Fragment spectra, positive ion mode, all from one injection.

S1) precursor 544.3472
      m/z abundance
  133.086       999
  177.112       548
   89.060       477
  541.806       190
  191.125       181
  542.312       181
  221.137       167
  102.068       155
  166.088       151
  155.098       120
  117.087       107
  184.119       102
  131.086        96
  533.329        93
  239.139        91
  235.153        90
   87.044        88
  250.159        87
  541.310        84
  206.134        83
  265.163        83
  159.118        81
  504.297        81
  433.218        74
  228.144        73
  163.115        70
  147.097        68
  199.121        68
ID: Tentative composition C28H50NO9+. Elutes at 230 s.
Peak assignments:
  87.044 C4H7O2+
  89.060 C4H9O2+
  131.086 C10H11+
  221.137 C10H21O5+
  235.153 C11H23O5+
  250.159 C18H20N+
  265.163 C12H25O6+

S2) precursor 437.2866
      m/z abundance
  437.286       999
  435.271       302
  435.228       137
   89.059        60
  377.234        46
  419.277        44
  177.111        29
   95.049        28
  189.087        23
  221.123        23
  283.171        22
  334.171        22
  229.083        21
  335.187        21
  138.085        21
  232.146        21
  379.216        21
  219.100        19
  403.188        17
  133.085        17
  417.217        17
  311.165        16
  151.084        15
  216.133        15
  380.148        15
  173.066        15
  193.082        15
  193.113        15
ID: Low-mass fragments fit 95.049 C6H7O+, 89.059 C4H9O2+. Possible markers: 89.059 (polyethylene glycol unit). Elutes at 230 s.

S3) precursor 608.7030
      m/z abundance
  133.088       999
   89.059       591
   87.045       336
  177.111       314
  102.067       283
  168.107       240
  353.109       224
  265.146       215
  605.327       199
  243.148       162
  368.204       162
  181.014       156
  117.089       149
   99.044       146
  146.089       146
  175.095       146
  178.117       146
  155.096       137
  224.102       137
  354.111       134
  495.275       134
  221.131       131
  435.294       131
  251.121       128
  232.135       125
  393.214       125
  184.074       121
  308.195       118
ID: Low-mass fragments fit 99.044 C5H7O2+, 89.059 C4H9O2+. Possible markers: 89.059 (polyethylene glycol unit). Elutes at 230 s.

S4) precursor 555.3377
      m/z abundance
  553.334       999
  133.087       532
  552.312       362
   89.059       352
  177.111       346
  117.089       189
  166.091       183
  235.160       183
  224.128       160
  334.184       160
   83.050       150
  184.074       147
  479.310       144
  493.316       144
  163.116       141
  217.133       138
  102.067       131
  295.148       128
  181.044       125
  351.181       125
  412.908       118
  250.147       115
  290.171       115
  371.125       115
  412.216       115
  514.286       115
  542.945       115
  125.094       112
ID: Tentative composition C26H51O12+. A better scan would help confirm this. Much of the strong signal is not assigned to this ion. Elutes at 231 s.

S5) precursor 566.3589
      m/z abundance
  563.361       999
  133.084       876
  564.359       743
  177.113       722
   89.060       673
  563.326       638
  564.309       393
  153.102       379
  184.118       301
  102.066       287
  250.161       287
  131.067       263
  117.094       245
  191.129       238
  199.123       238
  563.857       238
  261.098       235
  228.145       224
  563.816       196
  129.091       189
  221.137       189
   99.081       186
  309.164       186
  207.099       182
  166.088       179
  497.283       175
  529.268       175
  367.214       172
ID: Low-mass fragments fit 129.091 C7H13O2+, 99.081 C6H11O+, 89.060 C4H9O2+. Possible markers: 89.060 (polyethylene glycol unit). Elutes at 231 s.

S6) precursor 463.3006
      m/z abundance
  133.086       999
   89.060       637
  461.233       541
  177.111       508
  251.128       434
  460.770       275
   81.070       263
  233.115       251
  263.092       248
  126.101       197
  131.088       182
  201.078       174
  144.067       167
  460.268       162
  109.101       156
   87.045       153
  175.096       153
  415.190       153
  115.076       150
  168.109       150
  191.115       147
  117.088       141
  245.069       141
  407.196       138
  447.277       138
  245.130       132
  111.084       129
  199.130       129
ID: Low-mass fragments fit 109.101 C8H13+, 89.060 C4H9O2+, 81.070 C6H9+. Possible markers: 89.060 (polyethylene glycol unit). Elutes at 232 s.

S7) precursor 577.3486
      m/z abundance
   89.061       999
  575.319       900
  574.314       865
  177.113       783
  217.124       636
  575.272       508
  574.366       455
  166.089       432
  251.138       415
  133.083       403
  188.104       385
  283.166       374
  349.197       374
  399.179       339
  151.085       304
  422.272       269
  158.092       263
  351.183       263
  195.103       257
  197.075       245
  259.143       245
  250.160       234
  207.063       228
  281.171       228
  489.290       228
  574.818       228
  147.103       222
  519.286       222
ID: Low-mass fragments fit 158.092 C6H12N3O2+. Elutes at 232 s.

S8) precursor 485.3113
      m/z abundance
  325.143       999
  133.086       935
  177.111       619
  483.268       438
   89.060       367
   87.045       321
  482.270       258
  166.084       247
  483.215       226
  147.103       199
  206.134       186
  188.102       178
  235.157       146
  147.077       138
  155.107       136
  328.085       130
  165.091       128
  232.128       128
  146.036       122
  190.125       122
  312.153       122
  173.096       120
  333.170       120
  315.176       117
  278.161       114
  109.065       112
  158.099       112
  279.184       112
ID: Tentative composition C26H45O8+. Elutes at 233 s.

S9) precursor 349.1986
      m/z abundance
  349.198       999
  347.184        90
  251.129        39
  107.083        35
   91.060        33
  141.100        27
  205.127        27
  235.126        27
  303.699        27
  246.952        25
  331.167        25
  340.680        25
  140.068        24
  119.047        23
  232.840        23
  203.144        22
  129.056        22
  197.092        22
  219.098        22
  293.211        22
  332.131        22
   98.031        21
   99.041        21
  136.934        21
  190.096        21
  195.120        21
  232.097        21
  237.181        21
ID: Tentative composition C18H30NaO5+. Elutes at 233 s.

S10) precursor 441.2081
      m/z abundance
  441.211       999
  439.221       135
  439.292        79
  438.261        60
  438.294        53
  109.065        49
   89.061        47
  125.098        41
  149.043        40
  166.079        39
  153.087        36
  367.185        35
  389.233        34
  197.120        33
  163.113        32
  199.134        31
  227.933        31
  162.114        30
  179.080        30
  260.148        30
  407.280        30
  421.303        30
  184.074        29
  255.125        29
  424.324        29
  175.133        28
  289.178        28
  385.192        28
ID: Tentative composition C20H34NaO9+. This ion alone may not settle the call. Elutes at 235 s.

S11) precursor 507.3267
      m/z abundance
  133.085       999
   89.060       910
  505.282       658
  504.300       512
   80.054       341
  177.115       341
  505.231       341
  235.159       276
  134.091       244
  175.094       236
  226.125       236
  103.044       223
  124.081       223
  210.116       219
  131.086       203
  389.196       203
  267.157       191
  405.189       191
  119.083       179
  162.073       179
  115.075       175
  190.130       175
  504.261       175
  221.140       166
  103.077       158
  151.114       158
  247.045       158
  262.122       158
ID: Low-mass fragments fit 115.075 C6H11O2+, 89.060 C4H9O2+. Possible markers: 89.060 (polyethylene glycol unit). Elutes at 235 s.

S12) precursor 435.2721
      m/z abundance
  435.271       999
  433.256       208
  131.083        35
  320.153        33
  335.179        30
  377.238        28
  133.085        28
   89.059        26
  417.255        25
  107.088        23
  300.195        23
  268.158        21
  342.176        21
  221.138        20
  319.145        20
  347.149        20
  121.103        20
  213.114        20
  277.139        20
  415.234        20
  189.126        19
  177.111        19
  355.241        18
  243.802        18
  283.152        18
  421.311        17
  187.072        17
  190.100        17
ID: Tentative composition C25H39O6+. A better scan would help confirm this. Elutes at 236 s.

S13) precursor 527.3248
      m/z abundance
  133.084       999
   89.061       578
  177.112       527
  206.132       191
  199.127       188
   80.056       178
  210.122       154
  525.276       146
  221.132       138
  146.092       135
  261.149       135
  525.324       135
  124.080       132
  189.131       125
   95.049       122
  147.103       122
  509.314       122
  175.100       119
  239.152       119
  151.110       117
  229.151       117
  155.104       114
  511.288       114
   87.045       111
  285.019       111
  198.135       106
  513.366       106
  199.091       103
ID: Neutral losses: H2O to 509.314. Low-mass fragments fit 146.092 C5H12N3O2+, 95.049 C6H7O+. Elutes at 236 s.

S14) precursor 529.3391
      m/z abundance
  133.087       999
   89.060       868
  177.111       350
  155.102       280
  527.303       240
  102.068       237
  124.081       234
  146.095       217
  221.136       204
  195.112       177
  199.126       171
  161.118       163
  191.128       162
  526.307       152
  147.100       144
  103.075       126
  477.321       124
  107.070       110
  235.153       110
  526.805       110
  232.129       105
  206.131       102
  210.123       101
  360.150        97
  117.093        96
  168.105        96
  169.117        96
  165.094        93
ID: Low-mass fragments fit 107.070 C4H11O3+, 103.075 C5H11O2+, 89.060 C4H9O2+. Possible markers: 89.060 (polyethylene glycol unit). Elutes at 236 s.

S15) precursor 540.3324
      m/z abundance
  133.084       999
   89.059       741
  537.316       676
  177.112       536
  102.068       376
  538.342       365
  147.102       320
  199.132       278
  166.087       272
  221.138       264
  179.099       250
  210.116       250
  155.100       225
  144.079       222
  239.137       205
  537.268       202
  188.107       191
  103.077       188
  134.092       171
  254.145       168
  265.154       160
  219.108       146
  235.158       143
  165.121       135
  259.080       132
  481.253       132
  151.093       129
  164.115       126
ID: Low-mass fragments fit 147.102 C7H15O3+, 89.059 C4H9O2+. Possible markers: 89.059 (polyethylene glycol unit). Elutes at 237 s.
